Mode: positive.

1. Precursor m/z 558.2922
++++ (>60%): m/z 229.1541 [C11H21N2O3+]
+++ (25-60%): m/z 183.0752 [C8H11N2O3+]
++ (5-25%): m/z 155.0820 183.1512 120.0796 [C8H10N+] 302.1475 [C16H20N3O3+] 330.1396 [C12H20N5O6+] 230.1548 169.1349 215.1407
+ (<5%): m/z 198.1298 245.1290 284.1251 184.0751 [C12H10NO+] 294.1120 217.1276 334.1539 102.0543 185.0981 213.0504 150.0750 171.0727 286.1459 199.0686 139.1136 235.1429 192.1038 364.1225 199.1099 439.1544 197.1281 303.1526 159.0885 341.1458 226.1272 141.1090
-> Likely formula C28H39N5O7 ([M+H]+, ion C28H40N5O7+). Confidence 0.74. Eluted at 353 s.

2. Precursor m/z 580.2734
++++ (>60%): m/z 580.2724 [precursor] 467.1908
+++ (25-60%): m/z 468.1935
++ (5-25%): m/z 324.1311 [C16H19N3NaO3+] 370.1353 469.2019 [C22H30N4NaO6+] 120.0788 229.1552 [C14H22NaO+] 352.1246 244.1298 [C13H19NNaO2+] 147.0754 [C5H11N2O3+] 212.1039 [C12H15NNaO+] 155.0756 223.0617 231.1640 245.1349 [C10H22NaO5+] 279.1325 [C14H19N2O4+] 348.1951 [C23H26NO2+] 134.0419 534.2593
+ (<5%): m/z 227.1172 [C14H15N2O+] 126.0559 271.1452 104.1081 361.1150 [C19H18N2NaO4+] 455.1703 397.2092 405.1911 368.1647 325.1923 362.1990 [C12H29N5NaO6+] 473.2780 223.1515 [C9H20N4NaO+] 354.1880 466.2183 211.1456
-> Ion formula probably C28H39N5NaO7+. Confidence 0.57. Eluted at 353 s.

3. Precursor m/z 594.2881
++++ (>60%): m/z 594.2899 [precursor] 481.2057
++ (5-25%): m/z 482.2080 338.1448 384.1519 366.1412 [C18H21N3NaO4+] 229.1550 [C14H22NaO+]
+ (<5%): m/z 339.1568 480.2223 385.1532 211.1366 169.1341 130.0620 [C7H9NNa+] 217.1190 [C12H18NaO2+] 183.1458 [C8H20N2NaO+] 245.1106 173.1333 553.2536 181.0566 228.1032 199.0722 215.1424 201.1209 118.0867 185.0599 145.0085 222.1267 235.0950 244.1304 340.1523 437.2212 459.2553 179.0497 188.0666 376.1177 206.0430
-> Ion formula probably C29H41N5NaO7+. Confidence 0.75. Eluted at 355 s.

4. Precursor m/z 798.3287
++++ (>60%): m/z 798.3260 [precursor]
+++ (25-60%): m/z 230.1131
++ (5-25%): m/z 354.1663 459.1830 467.2492 439.2590 711.2946 231.1141 736.3209 460.1908
+ (<5%): m/z 780.3166 [C35H47N7NaO12+] 225.1242 [C14H18NaO+] 468.2528 440.2597 213.0862 [C9H13N2O4+] 329.1828 [C17H26N2NaO3+] 229.1532 [C11H21N2O3+] 388.1470 566.3224 133.0615 [C7H10NaO+] 102.0527 355.1637 372.1554 197.1267 [C10H17N2O2+] 362.1308 244.1363 243.1412 567.3204 203.1017 [C8H15N2O4+] 469.2578 557.2010 340.1495 737.3492 574.2143 326.1793 712.3021
-> Likely formula C35H49N7O13 ([M+Na]+, ion C35H49N7NaO13+). This ion alone may not settle the call. Confidence 0.81. Eluted at 349 s.

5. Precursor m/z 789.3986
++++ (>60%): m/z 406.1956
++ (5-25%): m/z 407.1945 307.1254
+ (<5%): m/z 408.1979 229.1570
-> Ion formula probably C36H58N6NaO12+. Confidence 0.51. Eluted at 387 s.

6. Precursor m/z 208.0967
++++ (>60%): m/z 120.0797 [C8H10N+ phenylalanine immonium]
+++ (25-60%): m/z 103.0538 [C8H7+]
++ (5-25%): m/z 121.0833 118.0640 [C8H8N+] 130.0620 170.0592 117.0572 148.0833 143.0722 104.0559 115.0545 [C9H7+] 165.1111
+ (<5%): m/z 136.0932 160.0763 191.1198 192.0756 184.9562 162.0794
-> [M+H]+ of C11H13NO3, probably N-acetylphenylalanine, CC(=O)NC(Cc1ccccc1)C(=O)O. Class: Carboxylic acids and derivatives. Confidence 0.85. Eluted at 351 s.
Ranked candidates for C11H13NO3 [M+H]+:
  N-acetylphenylalanine, CC(=O)NC(Cc1ccccc1)C(=O)O (0.85)
  other (0.15)

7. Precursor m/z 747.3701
++++ (>60%): m/z 233.1279 [C13H17N2O2+]
+++ (25-60%): m/z 261.1230 [C14H17N2O3+]
++ (5-25%): m/z 376.1873 469.2495 [C21H35N5O7+•] 213.1225 [C10H17N2O3+] 229.1515 372.1908 [C20H26N3O4+] 230.1141 259.1053 116.0698 [C5H10NO2+] 208.1098 279.1317 [C14H19N2O4+] 234.1321 222.1215 245.1152 [C15H17O3+] 262.1247 136.0737 169.1299 120.0806 [C8H10N+] 604.3046
+ (<5%): m/z 735.2557 217.1260 327.1683 [C19H23N2O3+] 410.2456 [C29H32NO+] 183.1493 [C10H19N2O+] 252.1275 340.1518 228.0973 230.1611 312.1919 264.1284 632.2796 209.0899 283.1702 205.0904 215.1359
-> Ion formula probably C39H51N6O9+. Confidence 0.57. Eluted at 357 s.

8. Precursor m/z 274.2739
++++ (>60%): m/z 274.2744 [precursor]
++ (5-25%): m/z 256.2627 [C16H34NO+]
+ (<5%): m/z 230.2471 [C14H32NO+] 257.2659 212.1273 106.0849 [C4H12NO2+] 230.1391 184.0718 102.0930 202.1426 156.0837 206.0607 144.0824 149.0827 211.1211 194.1158 203.0894 185.1670 202.9688 165.0757 255.1290 130.1591 [C8H20N+] 212.2271 164.0639 231.2528 141.0588 185.1299 231.1386 202.0831 210.0748 168.0772 124.0744
-> Composition C16H36NO2+; not identified further. This scan alone may not settle the call. Confidence 0.97. Eluted at 368 s.
Ranked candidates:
  Palmitic acid, CCCCCCCCCCCCCCCC(=O)O as [M+NH4]+ (0.23)
  Lauryldiethanolamine, CCCCCCCCCCCCN(CCO)CCO as [M+H]+ (0.05)
  other (0.72)

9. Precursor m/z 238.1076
++++ (>60%): m/z 120.0795 [C8H10N+]
++ (5-25%): m/z 121.0824 103.0559 146.0965 [C10H12N+] 129.0691 [C10H9+] 136.0367 123.0890 172.0414 143.0830 209.9559 160.0610 174.9829 199.0674
-> Tentatively N-lactoyl-phenylalanine, CC(O)C(=O)NC(Cc1ccccc1)C(=O)O (C12H15NO4, [M+H]+). This scan alone may not settle the call. Confidence 0.51. Eluted at 371 s.
Ranked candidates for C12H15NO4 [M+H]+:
  N-lactoyl-phenylalanine, CC(O)C(=O)NC(Cc1ccccc1)C(=O)O (0.51)
  other (0.49)

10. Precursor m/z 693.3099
++++ (>60%): m/z 203.1027 257.1144
+++ (25-60%): m/z 328.1498 [C14H22N3O6+] 622.0311
++ (5-25%): m/z 244.1236 [C5H18N5O6+] 300.1513 258.1139 [C18H14N2+•] 261.1281 211.1443 245.1367 [C12H21O5+] 204.1048 329.1563 [C12H21N6O5+] 217.1332 [C13H17N2O+] 202.0811 [C7H12N3O4+] 229.1516 445.1786 [C19H29N2O10+] 183.1470 155.0775 185.0393 [C3H9N2O7+] 288.1556 213.0849 342.1091 173.1269 [C8H17N2O2+] 337.2206 591.2500 [C29H39N2O11+] 142.0813 212.0698 [C13H10NO2+] 376.1864 448.1620 295.1788 [C19H23N2O+] 314.1399 320.1375 [C19H18N3O2+] 181.1074 [C8H13N4O+] 195.1136 270.1822 136.0737
-> Ion formula probably C31H45N6O12+. This scan alone may not settle the call. Confidence 0.71. Eluted at 365 s.

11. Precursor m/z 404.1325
++++ (>60%): m/z 136.0616 [C5H6N5+]
++ (5-25%): m/z 98.9840 [H4O4P+] 213.0131 204.1354 137.0652 293.1453 134.0672
+ (<5%): m/z 115.0368 137.0400 304.9974 132.1020 [C6H14NO2+] 314.1434 219.1199 230.1044 133.0523 365.2155 148.0777 255.1061 144.0468 187.0596 254.0796 353.1662 136.9964 229.1471 132.0579 140.1451 228.1518 183.0470 204.0652 227.0547
-> [M+H]+ of C14H22N5O7P; a weak lead is B-Factor, CCCCOP(=O)(O)OC1C(CO)OC(n2cnc3c(N)ncnc32)C1O or something close to it. Class: Purine nucleotides. Confidence 0.51. Eluted at 345 s.
Ranked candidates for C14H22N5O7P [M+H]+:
  B-Factor, CCCCOP(=O)(O)OC1C(CO)OC(n2cnc3c(N)ncnc32)C1O (0.24)
  other (0.76)

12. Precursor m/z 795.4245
++++ (>60%): m/z 230.1136 [C10H12N7+]
+++ (25-60%): m/z 354.1664 [C17H20N7O2+] 467.2498
++ (5-25%): m/z 459.1856 439.2541 468.2532 566.3168 711.2956 203.1013 [C8H15N2O4+] 225.1224 [C11H17N2O3+] 197.1278 [C10H17N2O2+] 440.2632 231.1168 411.1863 329.1812 326.1748 [C20H24NO3+]
+ (<5%): m/z 780.3192 792.3407 213.0902 [C14H13O2+] 469.2615 102.0557 340.1495 693.2899 229.1570 [C16H21O+] 243.1305 793.3460 244.1316 383.1869 355.1690 232.1166 330.1907 133.0601 460.1881 366.1665 296.1930 736.3279
-> Likely formula C36H58N8O12 ([M+H]+, ion C36H59N8O12+). Confidence 0.78. Eluted at 349 s.
Ranked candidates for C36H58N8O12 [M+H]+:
  CCC(C)C(NC(=O)C(CCC(=O)O)NC(=O)C(CC(C)C)NC(=O)C1CCC(=O)N1)C(=O)NC(C(=O)N1CCCC1C(=O)NC(CC(N)=O)C(=O)O)C(C)C (in silico) (0.08)
  CCC(C)C(NC(=O)C1CCC(=O)N1)C(=O)NC(CCC(=O)O)C(=O)NC(C(=O)NC(C(=O)N1CCCC1C(=O)NC(CC(N)=O)C(=O)O)C(C)C)C(C)CC (in silico) (0.03)
  other (0.89)

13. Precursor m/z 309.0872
++++ (>60%): m/z 263.0814 [C16H11N2O2+]
++ (5-25%): m/z 206.0825 [C14H10N2+•] 264.0850 207.0883 281.0902 [C16H13N2O3+] 205.0734 309.0897 235.0839
+ (<5%): m/z 234.0777 180.0807 236.0939 180.0385 261.1339 217.0715
-> [M+H]+ of C17H12N2O4, probably Flazin, O=C(O)c1cc2c([nH]c3ccccc32)c(-c2ccc(CO)o2)n1. Class: Harmala alkaloids. Confidence 0.81. Eluted at 377 s.
Ranked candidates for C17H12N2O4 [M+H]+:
  Flazin, O=C(O)c1cc2c([nH]c3ccccc32)c(-c2ccc(CO)o2)n1 (0.81)
  other (0.19)

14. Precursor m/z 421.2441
++++ (>60%): m/z 207.1124 [C11H15N2O2+] 151.1219 [C9H15N2+]
++ (5-25%): m/z 179.1165 [C10H15N2O+] 216.1434 215.1365 208.1145 275.1375 [C15H19N2O3+] 373.1820 192.0858 [C7H14NO5+] 286.9167 197.1034
+ (<5%): m/z 152.1282 100.1143 195.0789 [C14H11O+] 97.0311 383.3892 98.9823 193.0595 [C9H9N2O3+] 278.1910 290.1198 362.1592 376.2749
-> Likely formula C21H32N4O5 ([M+H]+, ion C21H33N4O5+). Class: Carboxylic acids and derivatives. Confidence 0.80. Eluted at 382 s.

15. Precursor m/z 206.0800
++++ (>60%): m/z 130.0649 [C9H8N+ indolylmethyl (quinolinium)]
+++ (25-60%): m/z 170.0598 [C11H8NO+] 118.0640 [C8H8N+ from *c1c[nH]c2ccccc12]
++ (5-25%): m/z 115.0563 132.0795 [C9H10N+ from *Cc1c[nH]c2ccccc12] 131.0706 146.0592 [C9H8NO+] 142.0625 195.0317 117.0557 165.1107 143.0700 160.0739 188.0692 [C11H10NO2+] 144.0785 171.0628 120.0799 [C8H10N+] 103.0539 [C8H7+] 161.0797 144.0463
+ (<5%): m/z 104.0570 147.1177 147.0652 151.0406 124.0889 186.9171 155.0631 119.0351 149.0759 189.0636 125.0705 145.0816 148.0883 179.0521
-> [M+H]+ of C11H11NO3, probably Indolelactic acid, O=C(O)C(O)Cc1c[nH]c2ccccc12. Class: Indoles and derivatives. Confidence 0.87. Eluted at 354 s.
Ranked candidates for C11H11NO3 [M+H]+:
  Indolelactic acid, O=C(O)C(O)Cc1c[nH]c2ccccc12 (0.87)
  other (0.13)

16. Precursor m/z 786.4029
++++ (>60%): m/z 344.1789
+++ (25-60%): m/z 227.1022 296.1590 [C14H22N3O4+]
++ (5-25%): m/z 217.1334 [C13H17N2O+] 199.1089 [C12H13N3+•] 588.3009 [C29H42N5O8+] 229.1561 [C14H19N3+•] 272.1605 [C13H18N7+] 245.1273 [C14H17N2O2+] 215.1401 [C13H17N3+•] 229.1191 [C11H13N6+] 345.1789 [C19H25N2O4+] 244.1300 [C11H14N7+] 247.1262 326.1691 [C15H24N3O5+] 471.2283 [C17H35N4O11+] 589.3094 273.1707 [C15H21N4O+] 396.1218 146.0807 [C6H12NO3+] 218.1343 126.0557 197.1317 [C15H17+] 221.0798 [C12H13O4+]
+ (<5%): m/z 674.3781 156.0826 228.1035 329.0814 385.2120 332.1423 646.8060 101.0702 [C4H9N2O+] 368.1408 491.2733 219.1031 348.1548
-> Likely formula C38H55N7O11 ([M+H]+, ion C38H56N7O11+). This scan alone may not settle the call. Confidence 0.75. Eluted at 360 s.

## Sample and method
Sample origin: Cutibacterium acnes
Mass spectrometer: maXis
Treatment: monoculture
Medium: BHI broth, anaerobic
Extract: methanol-water (4:1)
Material: culture supernatant
Time: day 10
Strain: KPA171202
Title: C.acnes and S.aureus BHI coculture
